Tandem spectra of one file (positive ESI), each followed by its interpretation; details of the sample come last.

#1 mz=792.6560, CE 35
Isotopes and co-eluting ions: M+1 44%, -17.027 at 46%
86.0960=75(C5H12N+) 89.0593=8 132.1013=6(C6H14NO2+) 133.0854=10 154.1586=3 155.1174=4 177.1116=4 184.0729=3 199.1798=18(C11H23N2O+) 200.1640=8(C11H22NO2+) 227.1748=12(C12H23N2O2+) 245.1853=100(C12H25N2O3+) 314.2074=2 358.2698=14(C18H36N3O4+) 374.3789=3 378.2583=2 390.3733=8(C26H48NO+) 418.3682=4 427.2909=7(C21H39N4O5+) 436.3770=4(C27H50NO3+) 485.4458=3 503.4567=45(C32H59N2O2+) 531.4510=60(C33H59N2O3+) 548.4773=6(C33H62N3O3+) 549.4617=22(C33H61N2O4+) 552.7609=2 574.3947=2 603.5333=28(C39H71O4+) 616.5384=7(C38H70N3O3+) 632.9676=2 644.5353=10(C39H70N3O4+) 662.5454=50(C39H72N3O5+) 747.6335=17(C44H83N4O5+) 748.0239=2 757.6161=3 775.6291=26(C45H83N4O6+)
Annotation?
Likely formula C45H82N4O6 ([M+NH4]+, ion C45H86N5O6+). Estimated probability 0.72. It comes off at 394 s.

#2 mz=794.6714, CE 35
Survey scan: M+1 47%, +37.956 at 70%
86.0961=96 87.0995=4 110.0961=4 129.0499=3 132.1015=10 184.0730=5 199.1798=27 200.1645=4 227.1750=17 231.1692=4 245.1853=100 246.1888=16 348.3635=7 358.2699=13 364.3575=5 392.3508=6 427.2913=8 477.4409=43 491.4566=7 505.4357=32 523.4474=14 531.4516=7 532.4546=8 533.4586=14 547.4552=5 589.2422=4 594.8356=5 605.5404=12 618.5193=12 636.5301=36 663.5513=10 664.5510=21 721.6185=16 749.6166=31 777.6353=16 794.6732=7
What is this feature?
Low-mass fragments fit 132.1015 C6H14NO2+, 86.0961 C5H12N+. It comes off at 396 s.

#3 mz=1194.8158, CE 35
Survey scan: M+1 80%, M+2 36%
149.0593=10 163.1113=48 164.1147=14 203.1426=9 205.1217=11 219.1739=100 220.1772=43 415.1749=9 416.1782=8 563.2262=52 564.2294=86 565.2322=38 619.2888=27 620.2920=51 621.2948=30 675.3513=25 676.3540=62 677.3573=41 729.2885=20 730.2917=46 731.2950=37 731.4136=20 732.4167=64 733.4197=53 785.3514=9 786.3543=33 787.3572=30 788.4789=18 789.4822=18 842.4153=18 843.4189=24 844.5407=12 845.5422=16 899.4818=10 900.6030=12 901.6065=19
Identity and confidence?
Tentative composition C73H112NO12+. This ion alone may not settle the call. It comes off at 395 s.

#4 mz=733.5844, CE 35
85.1009=3 86.0961=6(C5H12N+) 87.0436=5(C4H7O2+) 89.0593=24 117.0906=4 124.9994=7(C2H6O4P+) 133.0855=24 177.1118=11 184.0729=100(C5H15NO4P+) 185.0762=2 221.1378=4 309.1907=3 313.3089=2 548.3361=2 733.5844=7(C40H82N2O7P+ precursor)
Which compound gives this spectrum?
Tentatively the lipid SM 35:1;O3 (C40H81N2O7P, [M+H]+). Estimated probability 0.56. The spectrum may be mixed. It comes off at 394 s.

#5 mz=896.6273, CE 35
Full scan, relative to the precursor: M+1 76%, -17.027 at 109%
95.0851=11(C7H11+) 97.0279=12(C5H5O2+) 97.1008=6(C7H13+) 99.0439=3 109.0279=12(C6H5O2+) 109.1008=7(C8H13+) 111.1164=6(C8H15+) 123.1163=7(C9H15+) 125.0991=2 127.0385=12(C6H7O3+) 131.1525=3 145.0490=21(C6H9O4+) 151.1475=3 165.9205=3 171.9175=3 199.1782=3 207.2099=6(C15H27+) 225.2202=7(C15H29O+) 243.2314=3 313.2729=19(C19H37O3+) 369.2634=100(C21H37O5+) 369.2899=5 387.2740=81(C21H39O6+) 537.4866=9(C34H65O4+) 591.5332=10(C38H71O4+) 778.8741=4
What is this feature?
Likely formula C46H86O15 ([M+NH4]+, ion C46H90NO15+). Estimated probability 0.86. It comes off at 393 s.

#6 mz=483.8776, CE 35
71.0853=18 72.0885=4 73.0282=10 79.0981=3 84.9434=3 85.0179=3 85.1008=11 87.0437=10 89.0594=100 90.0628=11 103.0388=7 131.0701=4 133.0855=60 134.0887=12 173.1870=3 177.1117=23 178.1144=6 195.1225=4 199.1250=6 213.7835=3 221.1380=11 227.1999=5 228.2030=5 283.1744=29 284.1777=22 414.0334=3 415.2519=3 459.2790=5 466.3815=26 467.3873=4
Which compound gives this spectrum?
Low-mass fragments fit 103.0388 C4H7O3+, 89.0594 C4H9O2+, 87.0437 C4H7O2+, 85.1008 C6H13+, 73.0282 C3H5O2+, 71.0853 C5H11+. The spectrum may be mixed. It comes off at 393 s.

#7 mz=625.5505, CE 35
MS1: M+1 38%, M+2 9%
83.0853=2 89.0594=3 95.0852=3(C7H11+) 97.0757=2 97.1008=2 115.0861=67(C5H11N2O+) 116.0701=11(C5H10NO2+) 133.0968=3 141.0652=2 159.0766=2 251.2358=2 297.0147=2 319.3108=2 347.3055=5 357.3114=3(C20H41N2O3+) 365.3160=32(C22H41N2O2+) 366.2998=11(C22H40NO3+) 383.3264=24(C22H43N2O3+) 401.3371=2 412.0776=2 567.9320=2 607.5387=11(C37H71N2O4+) 625.5499=100(C37H73N2O5+ precursor)
Identity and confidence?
Likely formula C37H72N2O5 ([M+H]+, ion C37H73N2O5+). Likely class: Carboxylic acids and derivatives. Estimated probability 0.97. It comes off at 392 s.
Chance of each structure for C37H72N2O5 [M+H]+: Ornithine-containing lipid, CC(C)CCCCCCCCCCCC(=O)OC(CCCCCCCCCCCC(C)C)CC(=O)NC(CCCN)C(=O)O, p=0.13; not listed, p=0.87

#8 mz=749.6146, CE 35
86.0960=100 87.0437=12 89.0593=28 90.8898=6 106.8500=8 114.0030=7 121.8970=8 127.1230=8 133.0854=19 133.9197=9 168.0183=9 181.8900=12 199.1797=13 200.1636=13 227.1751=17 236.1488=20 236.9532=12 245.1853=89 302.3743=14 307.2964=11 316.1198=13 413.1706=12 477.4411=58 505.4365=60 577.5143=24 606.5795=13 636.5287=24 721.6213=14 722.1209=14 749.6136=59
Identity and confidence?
Low-mass fragments fit 127.1230 C7H15N2+, 89.0593 C4H9O2+, 87.0437 C4H7O2+, 86.0960 C5H12N+. The spectrum may be mixed. It comes off at 394 s.

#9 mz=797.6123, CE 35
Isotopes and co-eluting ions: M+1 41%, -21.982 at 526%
88.1072=1 89.0594=2 106.9304=1 133.0858=2 150.8977=1 184.0730=2(C10H11NNaO+) 195.0023=3 227.1995=5(C14H27O2+) 228.2030=2 231.9826=2 244.2698=2 247.8985=2 250.2246=2(C13H29N3Na+) 533.5799=2 571.4435=9 638.5234=3 654.5148=3(C38H69N3NaO4+) 684.5273=22 767.5999=5(C44H80N4NaO5+) 797.6106=100(C45H82N4NaO6+ precursor)
What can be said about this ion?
Tentative composition C45H82N4NaO6+. This ion alone may not settle the call. Estimated probability 0.73. It comes off at 396 s.

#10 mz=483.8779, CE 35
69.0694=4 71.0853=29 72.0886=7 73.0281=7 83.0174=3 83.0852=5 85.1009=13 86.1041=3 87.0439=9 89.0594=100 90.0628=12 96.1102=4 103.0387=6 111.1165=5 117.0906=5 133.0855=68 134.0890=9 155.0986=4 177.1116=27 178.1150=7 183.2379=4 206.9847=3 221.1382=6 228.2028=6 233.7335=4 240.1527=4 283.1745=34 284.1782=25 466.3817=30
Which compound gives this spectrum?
Low-mass fragments fit 103.0387 C4H7O3+, 89.0594 C4H9O2+, 87.0439 C4H7O2+, 85.1009 C6H13+, 73.0281 C3H5O2+, 71.0853 C5H11+. The spectrum may be mixed. It comes off at 396 s.

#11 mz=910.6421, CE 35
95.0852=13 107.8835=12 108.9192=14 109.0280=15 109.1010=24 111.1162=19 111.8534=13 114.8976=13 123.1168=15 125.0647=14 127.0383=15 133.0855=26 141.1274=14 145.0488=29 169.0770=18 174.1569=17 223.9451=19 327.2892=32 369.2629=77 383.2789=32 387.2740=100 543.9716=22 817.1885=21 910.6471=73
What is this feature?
Low-mass fragments fit 141.1274 C9H17O+, 127.0383 C6H7O3+, 123.1168 C9H15+, 111.1162 C8H15+, 109.1010 C8H13+, 109.0280 C6H5O2+, 95.0852 C7H11+. The spectrum may be mixed. It comes off at 396 s.

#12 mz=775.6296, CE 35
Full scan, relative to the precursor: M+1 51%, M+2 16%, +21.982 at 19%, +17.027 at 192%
86.0961=100(C5H12N+) 89.0595=5 97.1011=3 109.9156=3 110.0959=4(C7H12N+) 112.1534=3 118.9947=3 119.9447=3 120.8617=3 132.1016=8(C6H14NO2+) 133.0851=4 154.1583=5(C10H20N+) 186.2090=4 199.1800=16(C11H23N2O+) 200.1637=8(C11H22NO2+) 227.1748=21(C12H23N2O2+) 245.1853=99(C12H25N2O3+) 272.9080=5 307.0301=5 358.2682=9(C18H36N3O4+) 374.3777=7(C26H48N+) 390.3717=8(C26H48NO+) 436.3776=6(C27H50NO3+) 503.4568=56(C32H59N2O2+) 531.4510=84(C33H59N2O3+) 548.4778=13(C33H62N3O3+) 549.4623=19(C33H61N2O4+) 603.5343=23(C39H71O4+) 616.5404=12(C38H70N3O3+) 662.5463=28 747.6374=14 756.6871=5 763.3494=5 775.6217=13(C45H83N4O6+ precursor)
Identity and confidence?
Likely formula C45H82N4O6 ([M+H]+, ion C45H83N4O6+). Estimated probability 0.74. It comes off at 395 s.

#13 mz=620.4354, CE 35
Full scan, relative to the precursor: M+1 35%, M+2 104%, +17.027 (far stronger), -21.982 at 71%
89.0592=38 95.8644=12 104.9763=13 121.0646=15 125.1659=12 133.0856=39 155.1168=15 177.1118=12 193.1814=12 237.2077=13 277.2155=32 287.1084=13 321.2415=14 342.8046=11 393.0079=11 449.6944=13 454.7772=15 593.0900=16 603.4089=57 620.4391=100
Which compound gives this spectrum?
Precursor loses NH3 to 603.4089. Low-mass fragments fit 121.0646 C8H9O+, 89.0592 C4H9O2+. It comes off at 392 s.

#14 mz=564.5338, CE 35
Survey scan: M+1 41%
89.0594=11 94.9717=2 97.1006=3(C7H13+) 133.0854=7 135.8866=3 142.1587=28(C9H20N+) 197.9280=3 197.9858=3 268.2991=14(C18H38N+) 324.9859=3 359.0285=3 432.9049=3 541.1011=2 546.3975=3 546.4666=7 546.5195=4 564.5343=100(C36H70NO3+ precursor)
What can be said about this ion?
Composition C36H70NO3+; not identified further. A better scan would help confirm this. Estimated probability 0.92. It comes off at 395 s.

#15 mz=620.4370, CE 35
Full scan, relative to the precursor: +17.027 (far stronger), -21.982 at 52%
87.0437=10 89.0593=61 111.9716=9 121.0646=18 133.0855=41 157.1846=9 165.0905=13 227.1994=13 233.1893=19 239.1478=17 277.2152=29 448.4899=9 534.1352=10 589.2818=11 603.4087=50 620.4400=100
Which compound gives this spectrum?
Precursor loses NH3 to 603.4087. Low-mass fragments fit 121.0646 C8H9O+, 89.0593 C4H9O2+, 87.0437 C4H7O2+. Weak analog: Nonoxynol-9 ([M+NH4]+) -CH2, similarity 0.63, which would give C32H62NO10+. It comes off at 396 s.

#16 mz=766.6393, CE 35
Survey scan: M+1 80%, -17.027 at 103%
86.0961=82(C5H12N+) 95.0851=6(C7H11+) 100.0534=5 119.0883=6 133.0854=10 155.1186=9 184.0732=10 199.1799=20(C11H23N2O+) 200.1647=9(C11H22NO2+) 216.7726=10 225.9888=8 227.1749=14(C12H23N2O2+) 237.2001=9 245.1853=100(C12H25N2O3+) 247.1721=8 262.9954=9 358.2697=12(C18H36N3O4+) 364.3579=11 417.1115=11 445.4313=11 477.4406=39(C30H57N2O2+) 505.4353=51(C31H57N2O3+) 523.4456=23(C31H59N2O4+) 546.6285=9 557.8903=10 577.5177=54(C37H69O4+) 636.5302=58(C37H70N3O5+) 721.6188=36(C42H81N4O5+) 749.6138=28(C43H81N4O6+)
Best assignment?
Tentative composition C43H84N5O6+. Estimated probability 0.56. It comes off at 396 s.

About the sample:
Organism or sample type: Homo sapiens
Acquired on: Obitrap ID-X Tribrid
Time: 219 days post-mortem
Decomposition stage: Skeletonised
Material: tibial bone
Method: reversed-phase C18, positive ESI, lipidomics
Clinical group: deceased body donor
Data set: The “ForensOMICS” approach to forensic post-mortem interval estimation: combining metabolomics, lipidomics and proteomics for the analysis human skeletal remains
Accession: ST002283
